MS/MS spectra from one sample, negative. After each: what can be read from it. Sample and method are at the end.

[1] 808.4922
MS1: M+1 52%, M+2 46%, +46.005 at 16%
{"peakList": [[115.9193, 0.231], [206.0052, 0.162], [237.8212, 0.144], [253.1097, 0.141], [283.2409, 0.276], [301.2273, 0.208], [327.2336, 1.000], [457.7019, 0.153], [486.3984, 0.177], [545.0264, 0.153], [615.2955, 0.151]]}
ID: Likely formula C47H72NO8P ([M-H]-, ion C47H71NO8P-). Likely class: Glycerophospholipids. A better scan would help confirm this. Estimated probability 0.93. tR 6.8 min. Energy setting: 25.
Peak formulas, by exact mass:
253.1097 C16H15NO2-•
327.2336 C22H31O2-
615.2955 C33H46NO8P-•

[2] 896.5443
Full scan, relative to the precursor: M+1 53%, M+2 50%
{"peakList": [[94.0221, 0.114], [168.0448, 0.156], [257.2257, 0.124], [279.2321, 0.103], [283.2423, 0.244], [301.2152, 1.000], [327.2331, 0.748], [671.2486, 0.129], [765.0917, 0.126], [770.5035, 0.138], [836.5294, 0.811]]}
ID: The ion is C51H79NO10P-. tR 6.5 min. Energy setting: 25.

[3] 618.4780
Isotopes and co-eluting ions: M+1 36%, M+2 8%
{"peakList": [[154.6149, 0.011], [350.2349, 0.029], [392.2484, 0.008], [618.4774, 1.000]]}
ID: Ion formula probably C34H68NO6S-. A better scan would help confirm this. tR 6.7 min. Energy setting: 25.

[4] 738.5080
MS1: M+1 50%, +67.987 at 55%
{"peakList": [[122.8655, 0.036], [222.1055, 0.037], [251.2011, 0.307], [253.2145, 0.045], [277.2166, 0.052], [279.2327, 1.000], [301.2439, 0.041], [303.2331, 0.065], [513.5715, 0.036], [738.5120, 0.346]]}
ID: Likely formula C41H74NO8P ([M-H]-, ion C41H73NO8P-). Likely class: Glycerophospholipids. Estimated probability 0.85. tR 7.0 min. Energy setting: 25.
Peak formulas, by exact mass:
251.2011 C16H27O2-
277.2166 C18H29O2-
279.2327 C18H31O2-
303.2331 C20H31O2-
738.5120 C41H73NO8P- precursor

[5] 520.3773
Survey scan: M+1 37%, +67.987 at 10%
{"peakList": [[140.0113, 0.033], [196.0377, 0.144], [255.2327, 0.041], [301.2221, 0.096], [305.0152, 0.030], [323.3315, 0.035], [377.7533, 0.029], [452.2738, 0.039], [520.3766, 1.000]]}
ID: A weak lead: LPE O-22:1, C27H56NO6P, [M-H]-. Estimated probability 0.51. tR 6.4 min. Energy setting: 25.
Peak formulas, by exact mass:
140.0113 C2H7NO4P-
196.0377 C5H11NO5P-
255.2327 C16H31O2-
323.3315 C22H43O-
520.3766 C27H55NO6P- precursor

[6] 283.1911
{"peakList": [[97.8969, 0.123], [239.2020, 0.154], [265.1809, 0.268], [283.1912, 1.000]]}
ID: Ion formula probably C16H27O4-. Estimated probability 0.68. The spectrum may be mixed. tR 6.6 min. Energy setting: 25.
Peak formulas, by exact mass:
239.2020 C15H27O2- (CO2 lost)
265.1809 C16H25O3- (H2O lost)
283.1912 C16H27O4- precursor

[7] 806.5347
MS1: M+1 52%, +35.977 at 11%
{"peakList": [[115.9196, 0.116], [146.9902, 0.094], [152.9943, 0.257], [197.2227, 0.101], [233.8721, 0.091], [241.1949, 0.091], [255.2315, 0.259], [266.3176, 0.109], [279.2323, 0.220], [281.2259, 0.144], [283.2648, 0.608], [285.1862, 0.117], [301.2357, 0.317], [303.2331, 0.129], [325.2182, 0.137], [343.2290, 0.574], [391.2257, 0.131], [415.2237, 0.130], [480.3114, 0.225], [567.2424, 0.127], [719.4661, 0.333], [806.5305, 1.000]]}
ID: Likely formula C45H78NO9P ([M-H]-, ion C45H77NO9P-). tR 6.9 min. Energy setting: 25.

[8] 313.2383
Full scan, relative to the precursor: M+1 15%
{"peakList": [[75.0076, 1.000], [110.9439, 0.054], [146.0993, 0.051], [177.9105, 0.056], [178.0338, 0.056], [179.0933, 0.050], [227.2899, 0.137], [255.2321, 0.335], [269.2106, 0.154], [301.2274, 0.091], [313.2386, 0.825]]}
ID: Ion formula probably C18H33O4-. A better scan would help confirm this. tR 6.5 min. Energy setting: 25.

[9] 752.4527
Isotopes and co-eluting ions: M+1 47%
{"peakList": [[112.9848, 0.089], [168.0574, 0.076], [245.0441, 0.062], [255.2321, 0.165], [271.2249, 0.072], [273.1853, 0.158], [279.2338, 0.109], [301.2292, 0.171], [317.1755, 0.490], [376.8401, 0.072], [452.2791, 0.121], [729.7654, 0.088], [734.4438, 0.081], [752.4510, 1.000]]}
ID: Probably PS 34:5, C40H68NO10P, as [M-H]-. A better scan would help confirm this. Estimated probability 0.90. tR 6.8 min. Energy setting: 25.
Peak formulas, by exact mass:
255.2321 C16H31O2-
273.1853 C18H25O2-
317.1755 C19H25O4-
752.4510 C40H67NO10P- precursor

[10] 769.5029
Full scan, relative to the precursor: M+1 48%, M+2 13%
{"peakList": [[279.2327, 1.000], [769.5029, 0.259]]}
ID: Likely formula C42H75O10P ([M-H]-, ion C42H74O10P-). Likely class: Glycerophospholipids. Estimated probability 0.98. tR 6.5 min. Energy setting: 25.
Peak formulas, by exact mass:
279.2327 C18H31O2-
769.5029 C42H74O10P- precursor

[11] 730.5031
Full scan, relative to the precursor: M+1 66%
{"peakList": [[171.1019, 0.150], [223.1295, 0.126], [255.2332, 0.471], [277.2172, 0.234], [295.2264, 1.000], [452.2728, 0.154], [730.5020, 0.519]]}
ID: The ion is C39H73NO9P-. tR 6.9 min. Energy setting: 25.

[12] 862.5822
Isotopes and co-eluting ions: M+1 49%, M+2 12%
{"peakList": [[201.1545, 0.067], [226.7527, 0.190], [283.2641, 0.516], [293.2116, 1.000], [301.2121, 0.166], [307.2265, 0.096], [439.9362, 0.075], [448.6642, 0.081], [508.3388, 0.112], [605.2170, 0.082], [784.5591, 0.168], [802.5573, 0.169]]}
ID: A weak lead: PC 36:2;O2, C44H84NO10P, [M+HCOO]-. Estimated probability 0.50. tR 6.8 min. Energy setting: 25.
Peak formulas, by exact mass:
283.2641 C18H35O2-
293.2116 C18H29O3-
508.3388 C29H48O7-•
802.5573 C43H81NO10P- (C2H4O2 lost)

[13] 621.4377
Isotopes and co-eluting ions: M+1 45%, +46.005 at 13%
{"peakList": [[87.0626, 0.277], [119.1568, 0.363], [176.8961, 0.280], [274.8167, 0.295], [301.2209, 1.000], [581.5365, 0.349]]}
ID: Ion formula probably C36H61O8-. A better scan would help confirm this. Some main peaks are unassigned, so the spectrum may be mixed. tR 6.8 min. Energy setting: 25.

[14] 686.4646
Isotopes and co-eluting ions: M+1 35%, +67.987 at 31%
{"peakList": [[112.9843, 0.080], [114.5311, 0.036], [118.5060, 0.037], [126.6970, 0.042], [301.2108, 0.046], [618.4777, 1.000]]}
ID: Likely formula C34H69NO6S ([M-H+HCOONa]-, ion C35H69NNaO8S-). This ion alone may not settle the call. Estimated probability 0.75. tR 6.6 min. Energy setting: 25.
Peak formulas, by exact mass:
618.4777 C34H68NO6S- (CHNaO2 lost)

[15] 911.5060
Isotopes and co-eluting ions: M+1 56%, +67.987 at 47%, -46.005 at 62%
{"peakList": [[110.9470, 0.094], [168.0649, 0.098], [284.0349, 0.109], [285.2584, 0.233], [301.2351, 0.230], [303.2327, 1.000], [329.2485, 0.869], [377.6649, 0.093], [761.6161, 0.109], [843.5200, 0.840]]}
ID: Ion formula probably C49H77NaO12P-. This ion alone may not settle the call. Estimated probability 0.58. tR 6.5 min. Energy setting: 25.
Peak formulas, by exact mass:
285.2584 C21H33-
303.2327 C20H31O2-
329.2485 C22H33O2-

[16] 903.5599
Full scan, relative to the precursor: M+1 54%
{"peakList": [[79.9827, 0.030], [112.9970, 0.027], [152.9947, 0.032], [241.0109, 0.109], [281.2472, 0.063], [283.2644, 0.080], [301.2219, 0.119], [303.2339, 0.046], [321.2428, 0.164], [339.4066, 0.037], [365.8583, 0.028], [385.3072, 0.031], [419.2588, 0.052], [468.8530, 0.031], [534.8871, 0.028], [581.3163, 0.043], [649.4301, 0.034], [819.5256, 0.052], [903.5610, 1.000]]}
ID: Probably PI 38:3;O, C47H85O14P, as [M-H]-. tR 6.9 min. Energy setting: 25.

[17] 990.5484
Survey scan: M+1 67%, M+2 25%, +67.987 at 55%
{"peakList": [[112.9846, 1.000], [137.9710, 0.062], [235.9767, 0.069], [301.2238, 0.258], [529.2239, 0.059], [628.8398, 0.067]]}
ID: Ion formula probably C54H82NNaO12P-. This ion alone may not settle the call. Estimated probability 0.59. tR 7.0 min. Energy setting: 25.
Peak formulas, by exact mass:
112.9846 C2H2NaO4-

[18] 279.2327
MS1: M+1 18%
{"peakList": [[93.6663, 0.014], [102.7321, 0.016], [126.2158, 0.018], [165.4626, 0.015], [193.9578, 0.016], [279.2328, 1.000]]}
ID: The ion is C18H31O2-. May be an in-source fragment. tR 7.0 min. Energy setting: 25.

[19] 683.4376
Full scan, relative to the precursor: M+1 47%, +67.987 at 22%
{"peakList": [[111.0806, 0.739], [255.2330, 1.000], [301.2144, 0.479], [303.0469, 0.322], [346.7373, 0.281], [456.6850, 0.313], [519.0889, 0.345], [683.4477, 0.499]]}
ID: Ion formula probably C37H63O11-. A better scan would help confirm this. tR 6.8 min. Energy setting: 25.

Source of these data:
Source: Mus musculus
MS platform: Thermo Q Exactive Plus Orbitrap
Sample: genotype: wild type; method: negative mode, reversed phase C18; time: 3 h NAC; treatment: 24 h fasting then N-acetylcysteine; material: liver; chromatography: Reversed phase; ACQUITY UPLC CSH C18 (100 x 2.1mm,1.7um)
Data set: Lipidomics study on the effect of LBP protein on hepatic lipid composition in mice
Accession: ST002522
